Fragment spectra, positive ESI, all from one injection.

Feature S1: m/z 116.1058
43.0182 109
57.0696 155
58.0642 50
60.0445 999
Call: Ion formula probably C6H14NO+. Estimated probability 0.79. Observed at 13.8 min.
Candidates for C6H13NO [M+H]+, with the chance of each: N-(2-Methylpropyl)acetamide, CC(=O)NCC(C)C (11%) | something else (89%)
Peaks: 60.0445 C2H6NO+ loss of C4H8 | 58.0642 C3H8N+ loss of C3H6O | 57.0696 C4H9+ loss of C2H5NO | 43.0182 C2H3O+ loss of C4H11N

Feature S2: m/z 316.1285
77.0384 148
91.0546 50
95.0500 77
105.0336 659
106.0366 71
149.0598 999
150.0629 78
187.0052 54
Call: Ranked ion formulas (unconfirmed): C14H23NO5P+ (score 0.61, explains 73%). The first would be C14H22NO5P as [M+H]+. Assuming C14H23NO5P+: peaks explained: 149.0598 C9H9O2+, 105.0336 C7H5O+, 91.0546 C7H7+, 77.0384 C6H5+. Observed at 13.8 min.

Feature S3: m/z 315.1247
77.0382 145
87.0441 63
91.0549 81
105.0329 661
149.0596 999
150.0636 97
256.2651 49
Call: Fragments with one fitting formula: 87.0441 C4H7O2+, 77.0382 C6H5+. Observed at 14.2 min.

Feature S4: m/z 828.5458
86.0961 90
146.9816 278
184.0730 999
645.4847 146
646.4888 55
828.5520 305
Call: Ion formula probably C46H80NNaO8P+. Estimated probability 0.63. Observed at 14.6 min.
Peaks: 828.5520 C46H80NNaO8P+ precursor | 146.9816 C2H5NaO4P+ | 86.0961 C5H12N+

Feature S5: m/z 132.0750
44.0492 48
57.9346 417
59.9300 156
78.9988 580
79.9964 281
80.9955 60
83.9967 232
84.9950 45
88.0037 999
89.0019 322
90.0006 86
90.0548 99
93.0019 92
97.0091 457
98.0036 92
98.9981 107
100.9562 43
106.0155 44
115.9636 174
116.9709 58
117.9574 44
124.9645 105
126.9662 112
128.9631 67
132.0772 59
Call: Ion formula C4H10N3O2+; adduct and structure open. This scan alone may not settle the call. Some main peaks are unassigned, so the spectrum may be mixed. Observed at 14.6 min.

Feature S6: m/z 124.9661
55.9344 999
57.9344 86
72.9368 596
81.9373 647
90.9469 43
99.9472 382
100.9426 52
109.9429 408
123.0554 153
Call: Reads as inorganic or metal-containing ion. Estimated probability 0.80. Observed at 15.2 min.

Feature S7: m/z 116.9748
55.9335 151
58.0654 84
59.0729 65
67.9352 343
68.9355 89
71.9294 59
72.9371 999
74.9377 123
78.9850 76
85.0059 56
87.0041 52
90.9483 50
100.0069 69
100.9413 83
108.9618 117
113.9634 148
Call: Reads as inorganic or metal-containing ion. Estimated probability 0.80. Observed at 15.5 min.

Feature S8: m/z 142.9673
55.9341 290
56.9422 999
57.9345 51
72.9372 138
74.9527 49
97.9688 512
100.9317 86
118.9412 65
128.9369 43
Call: Reads as inorganic or metal-containing ion. Estimated probability 0.80. Observed at 15.5 min.

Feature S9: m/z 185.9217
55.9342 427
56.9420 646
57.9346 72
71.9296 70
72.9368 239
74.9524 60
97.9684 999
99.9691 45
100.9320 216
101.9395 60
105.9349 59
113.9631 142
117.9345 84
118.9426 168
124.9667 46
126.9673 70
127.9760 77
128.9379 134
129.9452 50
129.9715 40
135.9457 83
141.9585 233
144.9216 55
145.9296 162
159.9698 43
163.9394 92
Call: Reads as inorganic or metal-containing ion. Estimated probability 0.65. Observed at 15.6 min.

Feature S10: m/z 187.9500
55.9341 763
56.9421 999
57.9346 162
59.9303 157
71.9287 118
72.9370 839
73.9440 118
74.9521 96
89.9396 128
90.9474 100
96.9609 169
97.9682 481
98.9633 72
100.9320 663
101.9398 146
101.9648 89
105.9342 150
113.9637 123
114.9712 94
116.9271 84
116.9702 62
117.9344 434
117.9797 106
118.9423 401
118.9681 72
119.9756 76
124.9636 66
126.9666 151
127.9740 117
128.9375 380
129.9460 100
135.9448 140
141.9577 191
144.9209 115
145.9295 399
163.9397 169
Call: Reads as inorganic or metal-containing ion. Estimated probability 0.80. Observed at 15.8 min.

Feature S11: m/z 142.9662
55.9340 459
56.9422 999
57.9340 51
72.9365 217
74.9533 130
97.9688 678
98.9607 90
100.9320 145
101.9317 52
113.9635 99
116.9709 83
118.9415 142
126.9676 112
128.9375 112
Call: Reads as inorganic or metal-containing ion. Estimated probability 0.80. Observed at 16.4 min.

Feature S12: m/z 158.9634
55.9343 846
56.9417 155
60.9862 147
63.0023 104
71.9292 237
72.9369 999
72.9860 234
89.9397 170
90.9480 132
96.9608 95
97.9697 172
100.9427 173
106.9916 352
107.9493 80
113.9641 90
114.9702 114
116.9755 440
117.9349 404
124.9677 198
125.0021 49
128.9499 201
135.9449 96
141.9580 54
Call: Reads as inorganic or metal-containing ion. Estimated probability 0.80. Observed at 16.8 min.

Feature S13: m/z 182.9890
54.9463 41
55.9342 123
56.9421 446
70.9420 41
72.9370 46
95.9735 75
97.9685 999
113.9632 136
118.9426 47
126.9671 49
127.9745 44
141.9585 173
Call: Reads as inorganic or metal-containing ion. Estimated probability 0.80. Observed at 16.8 min.

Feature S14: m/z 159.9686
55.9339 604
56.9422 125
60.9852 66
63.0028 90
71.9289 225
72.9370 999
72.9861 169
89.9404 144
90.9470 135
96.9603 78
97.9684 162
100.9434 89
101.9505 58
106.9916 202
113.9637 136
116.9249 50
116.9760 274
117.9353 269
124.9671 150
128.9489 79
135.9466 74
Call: Reads as inorganic or metal-containing ion. Estimated probability 0.80. Observed at 16.9 min.

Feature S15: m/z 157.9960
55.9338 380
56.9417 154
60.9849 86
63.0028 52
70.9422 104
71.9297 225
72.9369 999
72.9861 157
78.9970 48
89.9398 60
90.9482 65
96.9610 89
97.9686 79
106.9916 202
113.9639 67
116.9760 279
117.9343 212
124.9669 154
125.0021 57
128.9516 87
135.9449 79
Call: Reads as inorganic or metal-containing ion. Estimated probability 0.80. Observed at 17.1 min.

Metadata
Source: Mus musculus
MS platform: impact II
Preparation in this study: 10 mg tissue extracted with acetonitrile:methanol:water 2:2:1, dried, resuspended in acetonitrile-water 1:1; RP C18 UHPLC (BEH C18) on Bruker Impact II QTOF, positive mode.
Method: reversed-phase C18, positive mode, Impact II QTOF
Data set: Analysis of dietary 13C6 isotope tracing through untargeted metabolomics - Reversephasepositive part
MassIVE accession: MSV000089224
